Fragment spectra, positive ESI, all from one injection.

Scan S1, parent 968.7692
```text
[623.6138]=100 C44H79O+
[649.6635]=76 C47H85+
[951.9146]=60
[339.3530]=17
[647.6045]=17
[621.6104]=14
[669.6163]=12 C45H81O3+
[625.5931]=6 C43H77O2+
[645.5876]=6
[933.8394]=5
[311.3209]=4
[671.6476]=4
[293.2576]=3
[267.2105]=3
```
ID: Ion formula probably C63H102NO6+. RT 1590 s.

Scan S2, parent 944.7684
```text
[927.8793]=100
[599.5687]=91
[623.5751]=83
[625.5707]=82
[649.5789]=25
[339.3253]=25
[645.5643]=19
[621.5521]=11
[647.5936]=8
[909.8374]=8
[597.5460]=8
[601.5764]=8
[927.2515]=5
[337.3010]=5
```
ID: Ion formula probably C61H102NO6+. RT 1599 s.

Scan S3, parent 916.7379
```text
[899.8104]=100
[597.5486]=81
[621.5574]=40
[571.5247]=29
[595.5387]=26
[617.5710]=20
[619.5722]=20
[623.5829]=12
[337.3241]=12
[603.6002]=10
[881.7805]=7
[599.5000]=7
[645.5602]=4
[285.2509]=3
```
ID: Ion formula probably C59H98NO6+. RT 1557 s.

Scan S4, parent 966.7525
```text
[621.5383]=100 C46H69+
[949.8427]=25
[695.5713]=9
[311.2678]=8
[645.5806]=7 C42H77O4+
[647.5610]=5 C41H75O5+
[623.5409]=4
[671.5658]=3
[949.1357]=3
[622.1871]=3
[293.2107]=3
[931.7798]=2
```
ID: Ion formula probably C63H100NO6+. RT 1564 s.

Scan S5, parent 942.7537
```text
[623.6129]=100 C44H79O+
[925.8760]=90
[597.6071]=75
[621.6041]=58
[647.6313]=21 C43H83O3+
[337.3630]=15
[645.6165]=12 C43H81O3+
[339.3254]=11 C22H43O2+
[649.6189]=9
[907.8561]=7
[643.5735]=7
[599.5546]=7 C44H71+
[625.6088]=5
[311.2776]=4
```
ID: Ion formula probably C61H100NO6+. Class: Glycerolipids. RT 1572 s.

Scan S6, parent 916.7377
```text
[899.7707]=100
[571.5104]=95
[597.5094]=60 C36H69O6+
[595.5131]=38 C43H65N+•
[617.5378]=25 C39H71NO4+•
[623.5599]=21 C39H75O5+
[643.5178]=16 C40H69NO5+•
[313.2885]=15 C23H37+
[881.8241]=14
[285.2404]=11
[649.5598]=10
[573.4969]=9
[603.5583]=7
[311.3471]=6
```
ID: Ion formula probably C59H98NO6+. Class: Glycerolipids. RT 1575 s.

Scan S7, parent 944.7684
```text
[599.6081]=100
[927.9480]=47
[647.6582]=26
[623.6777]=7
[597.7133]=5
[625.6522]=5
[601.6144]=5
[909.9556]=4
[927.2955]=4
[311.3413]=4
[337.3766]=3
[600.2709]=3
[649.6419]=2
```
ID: Ion formula probably C61H102NO6+. RT 1589 s.

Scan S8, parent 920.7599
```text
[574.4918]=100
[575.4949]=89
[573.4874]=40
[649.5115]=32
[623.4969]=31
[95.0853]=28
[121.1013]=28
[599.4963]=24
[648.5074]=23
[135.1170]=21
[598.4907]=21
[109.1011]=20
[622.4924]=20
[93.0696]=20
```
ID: Ion formula probably C59H100NO6+. The selected precursor is its M+2 isotope peak. RT 1589 s.

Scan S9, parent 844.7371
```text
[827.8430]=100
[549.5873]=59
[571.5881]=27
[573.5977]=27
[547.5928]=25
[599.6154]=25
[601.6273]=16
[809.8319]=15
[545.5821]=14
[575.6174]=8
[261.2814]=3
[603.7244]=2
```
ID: Ion formula C53H98NO6+; adduct and structure open. A better scan would help confirm this. RT 1612 s.

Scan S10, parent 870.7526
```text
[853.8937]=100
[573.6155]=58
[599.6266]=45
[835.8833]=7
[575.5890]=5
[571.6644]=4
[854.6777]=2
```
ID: Ion formula C55H100NO6+; adduct and structure open. A better scan would help confirm this. RT 1606 s.

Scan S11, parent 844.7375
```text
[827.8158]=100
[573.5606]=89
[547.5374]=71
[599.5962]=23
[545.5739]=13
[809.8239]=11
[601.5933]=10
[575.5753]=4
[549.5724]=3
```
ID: Ion formula probably C53H98NO6+. RT 1604 s.

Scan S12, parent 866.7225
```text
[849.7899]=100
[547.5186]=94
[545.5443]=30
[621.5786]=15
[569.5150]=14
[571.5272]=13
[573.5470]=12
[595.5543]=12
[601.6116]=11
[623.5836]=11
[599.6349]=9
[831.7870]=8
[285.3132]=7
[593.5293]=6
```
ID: Ion formula probably C55H96NO6+. RT 1573 s.

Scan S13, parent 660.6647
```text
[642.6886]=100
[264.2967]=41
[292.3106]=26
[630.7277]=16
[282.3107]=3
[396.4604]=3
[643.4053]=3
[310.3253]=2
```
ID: Ion formula C44H86NO2+; adduct and structure open. A better scan would help confirm this. Some main peaks are unassigned, so the spectrum may be mixed. RT 1565 s.

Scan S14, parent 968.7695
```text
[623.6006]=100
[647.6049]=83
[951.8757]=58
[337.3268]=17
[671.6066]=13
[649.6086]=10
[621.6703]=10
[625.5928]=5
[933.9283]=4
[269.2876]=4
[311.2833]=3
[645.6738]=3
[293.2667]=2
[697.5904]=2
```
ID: Ion formula probably C63H102NO6+. A better scan would help confirm this. RT 1579 s.

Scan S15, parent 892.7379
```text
[875.7676]=100
[573.5500]=78 C38H71NO2+•
[597.5430]=28 C37H73O5+
[595.5364]=20
[621.5580]=18 C43H73O2+
[571.5466]=15 C39H71O2+
[599.5626]=15 C37H75O5+
[857.7939]=8
[593.5110]=6
[337.2978]=4
[285.2412]=4
[575.5468]=4
[311.2919]=3
[267.3051]=2
```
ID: Ion formula probably C57H98NO6+. Class: Glycerolipids. RT 1572 s.

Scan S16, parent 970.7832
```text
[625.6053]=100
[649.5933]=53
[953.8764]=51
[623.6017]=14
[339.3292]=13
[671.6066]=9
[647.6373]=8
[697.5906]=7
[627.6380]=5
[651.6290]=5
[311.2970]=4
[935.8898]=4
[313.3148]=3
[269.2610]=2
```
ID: Ion formula probably C63H104NO6+. RT 1608 s.

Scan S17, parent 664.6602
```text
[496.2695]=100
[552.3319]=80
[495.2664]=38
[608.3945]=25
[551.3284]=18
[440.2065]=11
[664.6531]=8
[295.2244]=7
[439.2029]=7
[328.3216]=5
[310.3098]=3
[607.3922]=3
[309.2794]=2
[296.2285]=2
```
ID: Ion formula probably C43H86NO3+. Some main peaks are unassigned, so the spectrum may be mixed. RT 1544 s.

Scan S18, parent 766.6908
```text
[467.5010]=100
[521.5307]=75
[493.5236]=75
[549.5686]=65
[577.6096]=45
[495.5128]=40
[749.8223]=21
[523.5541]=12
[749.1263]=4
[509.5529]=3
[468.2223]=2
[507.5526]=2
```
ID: Ion formula probably C47H92NO6+. RT 1598 s.

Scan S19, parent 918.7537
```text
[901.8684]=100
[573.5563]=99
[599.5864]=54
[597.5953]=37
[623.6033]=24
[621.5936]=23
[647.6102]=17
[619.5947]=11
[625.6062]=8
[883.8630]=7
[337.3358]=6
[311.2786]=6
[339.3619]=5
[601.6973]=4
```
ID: Ion formula probably C59H100NO6+. RT 1585 s.

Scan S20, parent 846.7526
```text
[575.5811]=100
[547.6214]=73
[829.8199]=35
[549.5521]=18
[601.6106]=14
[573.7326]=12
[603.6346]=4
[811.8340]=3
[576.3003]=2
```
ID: Ion formula probably C53H100NO6+. A better scan would help confirm this. RT 1630 s.

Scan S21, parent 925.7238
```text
[597.5458]=100 C37H73O5+
[669.5770]=89 C42H78NaO4+
[645.5567]=52 C43H74NaO2+
[907.8495]=31
[908.9181]=13
[670.5698]=13 C47H74O2+•
[598.5359]=11
[351.2467]=10
[621.6048]=9
[671.5848]=9
[578.6492]=8
[646.5272]=7
[643.5180]=7
[575.5612]=7
```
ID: Ion C59H98NaO6+, likely [M+Na]+ of C59H98O6; structure open. Class: Glycerolipids. A better scan would help confirm this. RT 1619 s.

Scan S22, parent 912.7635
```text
[601.5184]=100 C39H69O4+
[265.2519]=11 C18H33O+
[603.5328]=10 C39H71O4+
[184.0733]=9
[95.0853]=9 C7H11+
[263.2366]=7 C18H31O+
[121.1009]=7 C9H13+
[109.1010]=6 C8H13+
[135.1168]=6 C10H15+
[339.2900]=6 C21H39O3+
[123.1168]=5 C9H15+
[133.1008]=4 C10H13+
[149.1326]=3
[337.2749]=3
```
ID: Ion formula probably C57H102NO7+. RT 1583 s.

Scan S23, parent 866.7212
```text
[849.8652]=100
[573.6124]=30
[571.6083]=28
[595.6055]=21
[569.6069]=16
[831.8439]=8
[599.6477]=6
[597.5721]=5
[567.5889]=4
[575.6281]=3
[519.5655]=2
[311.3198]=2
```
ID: Ion formula probably C55H96NO6+. Some main peaks are unassigned, so the spectrum may be mixed. RT 1560 s.

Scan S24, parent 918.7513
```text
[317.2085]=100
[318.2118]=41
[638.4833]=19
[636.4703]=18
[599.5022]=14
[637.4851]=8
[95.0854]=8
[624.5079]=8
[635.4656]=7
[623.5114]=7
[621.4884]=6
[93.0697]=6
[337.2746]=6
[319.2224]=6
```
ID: Ion formula probably C59H100NO6+. RT 1577 s.

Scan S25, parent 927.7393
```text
[647.5930]=100 C40H80NaO4+
[623.6427]=65
[671.6496]=60 C49H83+
[645.6933]=54 C45H89O+
[597.6483]=41
[648.6239]=10
[673.6816]=8 C44H90NaO2+
[672.6384]=7
[621.6331]=7
[649.6567]=6
[624.6823]=6
[625.6776]=5
[601.6449]=5
[598.6885]=4
```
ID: Ion C59H100NaO6+, likely [M+Na]+ of C59H100O6; structure open. Class: Glycerolipids. A better scan would help confirm this. RT 1629 s.

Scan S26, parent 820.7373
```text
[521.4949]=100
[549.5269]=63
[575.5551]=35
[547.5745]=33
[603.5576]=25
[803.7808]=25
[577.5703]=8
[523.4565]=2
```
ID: Ion formula probably C51H98NO6+. RT 1630 s.

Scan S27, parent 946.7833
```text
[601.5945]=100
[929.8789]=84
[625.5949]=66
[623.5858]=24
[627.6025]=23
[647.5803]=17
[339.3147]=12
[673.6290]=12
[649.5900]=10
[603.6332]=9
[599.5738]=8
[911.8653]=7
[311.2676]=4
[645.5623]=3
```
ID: Ion formula C61H104NO6+; adduct and structure open. RT 1628 s.

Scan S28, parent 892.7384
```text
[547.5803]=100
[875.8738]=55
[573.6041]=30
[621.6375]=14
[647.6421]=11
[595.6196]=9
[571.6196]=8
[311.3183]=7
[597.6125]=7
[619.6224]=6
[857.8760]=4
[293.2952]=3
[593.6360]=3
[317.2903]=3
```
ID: Ion formula probably C57H98NO6+. A better scan would help confirm this. RT 1582 s.

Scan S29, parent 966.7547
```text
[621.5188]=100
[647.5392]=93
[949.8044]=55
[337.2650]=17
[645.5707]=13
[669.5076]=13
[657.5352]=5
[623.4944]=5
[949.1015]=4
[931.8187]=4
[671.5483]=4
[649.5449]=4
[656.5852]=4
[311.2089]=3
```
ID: Ion formula probably C63H100NO6+. RT 1555 s.

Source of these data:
Sample origin: Homo sapiens
Mass spectrometer: LTQ Velos ETD
Method: LC-MS/MS lipidomics positive mode
Clinical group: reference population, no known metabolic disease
Material: blood plasma
Project: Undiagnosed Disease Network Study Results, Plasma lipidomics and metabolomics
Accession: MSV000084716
